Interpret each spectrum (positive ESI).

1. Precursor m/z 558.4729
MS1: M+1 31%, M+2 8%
large (15-100%): m/z 397.332 [C24H45O4+ (C8H19NO2 lost)], 369.300 [C22H41O4+ (C10H23NO2 lost)], 64.944, 89.060, 459.264, 102.979, 239.737, 204.906
Annotation: Ion formula probably C32H64NO6+. Observed at 9.8 min. Collision energy 23.

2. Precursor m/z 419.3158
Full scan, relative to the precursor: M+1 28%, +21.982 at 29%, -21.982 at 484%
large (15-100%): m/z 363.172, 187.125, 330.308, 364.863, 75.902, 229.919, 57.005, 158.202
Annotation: Ion formula probably C26H43O4+. This scan alone may not settle the call. Much of the strong signal is not assigned to this ion. Observed at 9.8 min. Collision energy 23.

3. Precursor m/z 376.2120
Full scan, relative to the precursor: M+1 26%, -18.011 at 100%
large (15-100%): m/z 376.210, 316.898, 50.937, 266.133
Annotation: Ion formula probably C21H30NO5+. This scan alone may not settle the call. Observed at 9.9 min. Collision energy 23.

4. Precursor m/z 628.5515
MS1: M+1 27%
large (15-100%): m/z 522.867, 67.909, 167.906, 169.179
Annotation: Reads as inorganic or metal-containing ion. Observed at 9.8 min. Collision energy 23.

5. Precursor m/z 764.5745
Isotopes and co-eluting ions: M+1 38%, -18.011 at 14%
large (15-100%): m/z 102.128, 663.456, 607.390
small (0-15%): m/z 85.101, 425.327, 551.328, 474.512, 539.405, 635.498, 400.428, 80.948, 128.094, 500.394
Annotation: No formula scored well. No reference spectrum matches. Observed at 9.9 min. Collision energy 23.

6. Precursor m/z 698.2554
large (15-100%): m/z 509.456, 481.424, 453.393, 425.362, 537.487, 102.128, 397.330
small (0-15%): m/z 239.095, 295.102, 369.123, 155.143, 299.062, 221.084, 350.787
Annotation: No formula scored well. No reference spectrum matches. The spectrum may be mixed. Observed at 9.8 min. Collision energy 23.

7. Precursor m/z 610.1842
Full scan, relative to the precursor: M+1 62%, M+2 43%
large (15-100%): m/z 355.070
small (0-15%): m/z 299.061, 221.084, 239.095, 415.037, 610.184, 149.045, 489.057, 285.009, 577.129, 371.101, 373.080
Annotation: Reads as siloxane background ion. Observed at 9.9 min. Collision energy 23.

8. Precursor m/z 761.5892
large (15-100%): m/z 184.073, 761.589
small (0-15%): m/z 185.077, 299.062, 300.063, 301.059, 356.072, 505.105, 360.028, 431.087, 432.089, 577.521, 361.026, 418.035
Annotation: [M+H]+ of PC 34:1, C42H82NO8P. What was isolated is the M+1 isotope of that ion. The spectrum may be mixed. Observed at 9.7 min. Collision energy 23.

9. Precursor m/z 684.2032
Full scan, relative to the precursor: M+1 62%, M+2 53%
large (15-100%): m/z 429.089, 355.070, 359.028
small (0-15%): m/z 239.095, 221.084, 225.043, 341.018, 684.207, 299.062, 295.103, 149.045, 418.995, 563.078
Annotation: Reads as siloxane background ion. Observed at 9.8 min. Collision energy 23.

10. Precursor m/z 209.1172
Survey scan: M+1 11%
large (15-100%): m/z 209.117 [C12H17O3+ (precursor)], 135.080 [C9H11O+ (C3H6O2 lost)]
Annotation: Likely formula C12H16O3 ([M+H]+, ion C12H17O3+). Observed at 9.9 min. Collision energy 23.

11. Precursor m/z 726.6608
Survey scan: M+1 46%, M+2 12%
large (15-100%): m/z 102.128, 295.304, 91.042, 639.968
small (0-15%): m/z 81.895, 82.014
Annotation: Ion formula probably C44H88NO6+. Observed at 9.7 min. Collision energy 23.

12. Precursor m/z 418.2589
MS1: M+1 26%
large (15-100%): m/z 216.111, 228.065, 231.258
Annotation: Ion formula probably C24H36NO5+. Observed at 9.8 min. Collision energy 23.

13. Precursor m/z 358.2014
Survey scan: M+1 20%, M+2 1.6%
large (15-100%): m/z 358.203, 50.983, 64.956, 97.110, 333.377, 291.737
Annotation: The ion is C21H28NO4+. This scan alone may not settle the call. Observed at 9.8 min. Collision energy 23.

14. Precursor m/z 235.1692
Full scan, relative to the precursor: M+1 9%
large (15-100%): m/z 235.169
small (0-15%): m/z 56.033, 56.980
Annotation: Ion formula probably C15H23O2+. This scan alone may not settle the call. Observed at 9.7 min. Collision energy 23.

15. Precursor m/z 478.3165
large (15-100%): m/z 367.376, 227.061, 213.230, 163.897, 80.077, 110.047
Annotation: Ion formula probably C27H44NO6+. This scan alone may not settle the call. Much of the strong signal is not assigned to this ion. The spectrum may be mixed. Observed at 9.9 min. Collision energy 23.

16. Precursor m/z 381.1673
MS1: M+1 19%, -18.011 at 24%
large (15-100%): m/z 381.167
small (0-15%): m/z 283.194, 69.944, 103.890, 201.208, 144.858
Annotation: Ion formula probably C21H26NaO5+. Another ion of the same compound would help confirm this. Observed at 9.9 min. Collision energy 23.

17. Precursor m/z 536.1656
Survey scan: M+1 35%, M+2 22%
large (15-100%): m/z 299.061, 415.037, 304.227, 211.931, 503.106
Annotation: Reads as siloxane background ion. This scan alone may not settle the call. Observed at 9.8 min. Collision energy 23.

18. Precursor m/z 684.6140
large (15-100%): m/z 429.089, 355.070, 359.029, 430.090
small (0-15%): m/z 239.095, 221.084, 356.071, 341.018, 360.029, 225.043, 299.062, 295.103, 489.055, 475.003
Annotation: Reads as siloxane background ion. The spectrum may be mixed. Observed at 9.8 min. Collision energy 23.

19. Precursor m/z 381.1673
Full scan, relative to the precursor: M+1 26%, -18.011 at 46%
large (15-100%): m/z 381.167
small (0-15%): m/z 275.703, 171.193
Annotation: Ion formula probably C21H26NaO5+. Another ion of the same compound would help confirm this. Observed at 9.7 min. Collision energy 23.

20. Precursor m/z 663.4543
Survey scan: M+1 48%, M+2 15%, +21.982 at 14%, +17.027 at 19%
large (15-100%): m/z 607.390 [C38H56O4P+ (C4H8 lost)], 551.328 [C34H48O4P+ (C8H16 lost)], 663.452 [C42H64O4P+ (precursor)], 495.265 [C30H40O4P+ (C12H24 lost)]
small (0-15%): m/z 380.352, 381.355, 608.391, 398.363
Annotation: [M+H]+ of C42H63O4P, probably Tris(2,4-di-tert-butylphenyl)phosphate, CC(C)(C)c1ccc(OP(=O)(Oc2ccc(C(C)(C)C)cc2C(C)(C)C)Oc2ccc(C(C)(C)C)cc2C(C)(C)C)c(C(C)(C)C)c1. Class: Organic phosphoric acids and derivatives. Observed at 9.7 min. Collision energy 23.
Chance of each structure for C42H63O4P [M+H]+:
  Tris(2,4-di-tert-butylphenyl)phosphate, CC(C)(C)c1ccc(OP(=O)(Oc2ccc(C(C)(C)C)cc2C(C)(C)C)Oc2ccc(C(C)(C)C)cc2C(C)(C)C)c(C(C)(C)C)c1, p=78%
  not listed, p=22%

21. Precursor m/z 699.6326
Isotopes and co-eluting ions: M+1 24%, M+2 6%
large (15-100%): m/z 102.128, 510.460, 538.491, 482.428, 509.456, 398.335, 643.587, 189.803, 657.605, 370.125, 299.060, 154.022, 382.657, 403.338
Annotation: The ion is C42H84NO6+. What was isolated is the M+1 isotope of that ion. Observed at 9.8 min. Collision energy 23.

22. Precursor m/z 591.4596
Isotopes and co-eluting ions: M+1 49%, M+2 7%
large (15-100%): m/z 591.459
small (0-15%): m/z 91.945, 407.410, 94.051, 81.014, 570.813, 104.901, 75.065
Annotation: Ion formula probably C34H64NaO6+. This scan alone may not settle the call. Observed at 9.9 min. Collision energy 23.

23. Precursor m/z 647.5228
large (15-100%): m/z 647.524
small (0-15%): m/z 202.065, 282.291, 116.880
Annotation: Ion formula probably C38H72NaO6+. Another ion of the same compound would help confirm this. The spectrum may be mixed. Observed at 9.8 min. Collision energy 23.

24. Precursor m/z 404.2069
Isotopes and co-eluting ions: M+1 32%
large (15-100%): m/z 98.024 [C4H4NO2+], 55.042, 231.161 [C15H21NO+•], 322.275
Annotation: Ion formula probably C22H30NO6+. Observed at 9.8 min. Collision energy 23.
Chance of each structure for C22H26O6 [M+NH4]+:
  Tofogliflozin, CCc1ccc(Cc2ccc3c(c2)C2(OC3)OC(CO)C(O)C(O)C2O)cc1, p=30%
  not listed, p=70%

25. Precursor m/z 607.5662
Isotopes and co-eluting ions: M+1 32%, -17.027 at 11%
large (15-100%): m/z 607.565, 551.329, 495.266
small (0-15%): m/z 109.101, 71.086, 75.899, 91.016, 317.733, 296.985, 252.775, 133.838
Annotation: The ion is C39H75O4+. This scan alone may not settle the call. Observed at 9.7 min. Collision energy 23.

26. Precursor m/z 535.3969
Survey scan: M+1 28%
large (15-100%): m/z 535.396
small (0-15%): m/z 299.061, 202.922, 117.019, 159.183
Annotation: Ion formula probably C30H56NaO6+. This scan alone may not settle the call. Observed at 9.7 min. Collision energy 23.

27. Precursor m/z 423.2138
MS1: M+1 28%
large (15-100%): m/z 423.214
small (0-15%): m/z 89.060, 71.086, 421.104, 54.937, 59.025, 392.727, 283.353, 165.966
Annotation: Ion formula probably C24H32NaO5+. Another ion of the same compound would help confirm this. Observed at 9.7 min. Collision energy 23.

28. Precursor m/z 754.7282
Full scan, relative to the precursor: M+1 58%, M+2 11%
large (15-100%): m/z 102.128 [C6H16N+], 325.308, 742.743, 428.118, 80.948
Annotation: Likely formula C47H95NO5 ([M+H]+, ion C47H96NO5+). Class: Sphingolipids. This scan alone may not settle the call. Observed at 9.9 min. Collision energy 23.

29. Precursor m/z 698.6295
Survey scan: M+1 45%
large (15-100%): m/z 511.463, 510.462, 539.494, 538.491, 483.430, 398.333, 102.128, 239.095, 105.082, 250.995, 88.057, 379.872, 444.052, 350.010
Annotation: The ion is C42H84NO6+. This scan alone may not settle the call. Observed at 9.9 min. Collision energy 23.

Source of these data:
Source: Homo sapiens
Acquired on: Thermo Orbitrap Exploris 240
Preparation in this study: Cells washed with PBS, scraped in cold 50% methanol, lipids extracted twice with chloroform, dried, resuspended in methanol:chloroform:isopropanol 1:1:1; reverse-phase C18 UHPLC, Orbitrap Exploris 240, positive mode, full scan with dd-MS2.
Strain: HFF-hTERT fibroblasts
Time: 48 hours post infection
Treatment: HCMV infection (TB40/E-GFP)
Material: cultured fibroblast cells
Dataset: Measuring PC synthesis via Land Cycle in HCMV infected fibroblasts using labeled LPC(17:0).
